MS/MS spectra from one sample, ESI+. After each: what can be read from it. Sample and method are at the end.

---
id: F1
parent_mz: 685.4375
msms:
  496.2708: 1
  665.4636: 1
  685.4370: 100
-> Best ion formula, uncertain: C42H63NaO4P+. Another ion of the same compound would help confirm this. tR 10.4 min.

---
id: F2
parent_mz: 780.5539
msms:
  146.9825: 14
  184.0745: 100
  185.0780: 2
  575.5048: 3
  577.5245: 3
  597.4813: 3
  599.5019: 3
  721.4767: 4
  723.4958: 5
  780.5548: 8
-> Best ion formula, uncertain: C42H80NNaO8P+. Likely class: Glycerophospholipids. tR 9.3 min.
Fragment ions: m/z 146.9825 C2H5NaO4P+; m/z 723.4958 C39H73NaO8P+ (loss of C3H7N); m/z 780.5548 precursor

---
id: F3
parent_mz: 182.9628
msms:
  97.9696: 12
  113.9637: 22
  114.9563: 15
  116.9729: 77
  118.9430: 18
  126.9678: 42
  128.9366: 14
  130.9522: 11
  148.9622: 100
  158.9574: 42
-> Likely inorganic or metal-containing ion. tR 12.2 min.

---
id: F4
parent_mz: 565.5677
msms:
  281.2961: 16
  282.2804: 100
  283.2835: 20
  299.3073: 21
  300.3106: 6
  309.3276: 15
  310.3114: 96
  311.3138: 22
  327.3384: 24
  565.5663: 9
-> [M+H]+ of C36H72N2O2; probably N-[2-(hexadecanoylamino)ethyl]octadecanamide, CCCCCCCCCCCCCCCCCC(=O)NCCNC(=O)CCCCCCCCCCCCCCC or a near isomer. Likely class: Fatty Acyls. tR 10.1 min.
Structure candidates for C36H72N2O2 [M+H]+, most likely first: N-[2-(hexadecanoylamino)ethyl]octadecanamide, CCCCCCCCCCCCCCCCCC(=O)NCCNC(=O)CCCCCCCCCCCCCCC (0.73); not listed (0.27)
Fragment ions: m/z 281.2961 C18H37N2+; m/z 282.2804 C18H36NO+; m/z 299.3073 C18H39N2O+; m/z 309.3276 C20H41N2+; m/z 310.3114 C20H40NO+; m/z 327.3384 C20H43N2O+; m/z 565.5663 precursor

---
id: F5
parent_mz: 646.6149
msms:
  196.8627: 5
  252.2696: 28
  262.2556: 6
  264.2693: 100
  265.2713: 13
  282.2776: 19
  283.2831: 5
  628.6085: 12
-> [M+H]+ of Cer 42:3;O2, C42H79NO3. A better scan would help confirm this. tR 10.3 min.
Fragment ions: m/z 252.2696 C17H34N+; m/z 264.2693 C18H34N+

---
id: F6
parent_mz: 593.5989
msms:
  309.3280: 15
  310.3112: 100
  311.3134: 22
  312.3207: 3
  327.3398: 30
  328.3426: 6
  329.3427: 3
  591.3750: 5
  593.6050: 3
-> [M+H]+ of C38H76N2O2; probably CCCCCCCCCCCCCCCCCC(=O)NCCNC(=O)CCCCCCCCCCCCCCCCC or a near isomer. Likely class: Fatty Acyls. tR 10.6 min.
Structure candidates for C38H76N2O2 [M+H]+, most likely first: CCCCCCCCCCCCCCCCCC(=O)NCCNC(=O)CCCCCCCCCCCCCCCCC (0.75); not listed (0.25)
Fragment ions: m/z 309.3280 C20H41N2+; m/z 310.3112 C20H40NO+; m/z 593.6050 precursor

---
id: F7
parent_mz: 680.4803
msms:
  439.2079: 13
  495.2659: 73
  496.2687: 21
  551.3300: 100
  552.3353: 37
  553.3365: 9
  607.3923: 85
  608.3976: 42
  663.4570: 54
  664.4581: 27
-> [M+NH4]+ of C42H63O4P, probably Tris(2,4-di-tert-butylphenyl)phosphate, CC(C)(C)c1ccc(OP(=O)(Oc2ccc(C(C)(C)C)cc2C(C)(C)C)Oc2ccc(C(C)(C)C)cc2C(C)(C)C)c(C(C)(C)C)c1. Likely class: Organic phosphoric acids and derivatives. tR 10.4 min.
Structure candidates for C42H63O4P [M+NH4]+, most likely first: Tris(2,4-di-tert-butylphenyl)phosphate, CC(C)(C)c1ccc(OP(=O)(Oc2ccc(C(C)(C)C)cc2C(C)(C)C)Oc2ccc(C(C)(C)C)cc2C(C)(C)C)c(C(C)(C)C)c1 (0.80); not listed (0.20)
Fragment ions: m/z 495.2659 C30H40O4P+; m/z 551.3300 C34H48O4P+; m/z 607.3923 C38H56O4P+ (loss of C4H11N); m/z 663.4570 C42H64O4P+ (loss of NH3)

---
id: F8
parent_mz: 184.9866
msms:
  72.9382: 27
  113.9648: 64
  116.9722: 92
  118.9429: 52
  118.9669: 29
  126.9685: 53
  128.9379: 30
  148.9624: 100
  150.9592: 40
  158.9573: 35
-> Likely inorganic or metal-containing ion. tR 12.2 min.

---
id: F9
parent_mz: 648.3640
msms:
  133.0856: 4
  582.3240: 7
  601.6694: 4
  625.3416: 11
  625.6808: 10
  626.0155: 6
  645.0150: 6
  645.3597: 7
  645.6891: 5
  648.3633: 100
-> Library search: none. Formula: undetermined. tR 12.1 min.

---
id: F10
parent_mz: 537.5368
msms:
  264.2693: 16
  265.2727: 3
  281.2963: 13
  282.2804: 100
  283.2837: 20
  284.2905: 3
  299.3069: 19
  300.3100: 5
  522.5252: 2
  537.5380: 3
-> Best ion formula, uncertain: C34H69N2O2+. tR 9.7 min.
Structure candidates for C34H68N2O2 [M+H]+, most likely first: N-[2-(hexadecanoylamino)ethyl]hexadecanamide, CCCCCCCCCCCCCCCC(=O)NCCNC(=O)CCCCCCCCCCCCCCC (0.33); N-(2-aminoethyl)-N-hexadecanoylhexadecanamide, CCCCCCCCCCCCCCCC(=O)N(CCN)C(=O)CCCCCCCCCCCCCCC (0.04); not listed (0.63)
Fragment ions: m/z 264.2693 C18H34N+; m/z 281.2963 C18H37N2+; m/z 282.2804 C18H36NO+; m/z 299.3069 C18H39N2O+; m/z 537.5380 precursor

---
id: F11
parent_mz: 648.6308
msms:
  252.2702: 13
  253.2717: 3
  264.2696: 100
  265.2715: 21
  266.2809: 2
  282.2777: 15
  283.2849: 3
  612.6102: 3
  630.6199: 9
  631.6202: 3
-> A weak lead: Cer 42:2;O2, C42H81NO3, [M+H]+. tR 10.7 min.
Fragment ions: m/z 252.2702 C17H34N+; m/z 264.2696 C18H34N+; m/z 630.6199 C42H80NO2+ (loss of H2O)

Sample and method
Organism: Homo sapiens
MS platform: impact
Clinical group: inflammatory bowel disease
Material: intestinal biopsy
Tags: IBD, Biopsy, GNPS, metabolomics
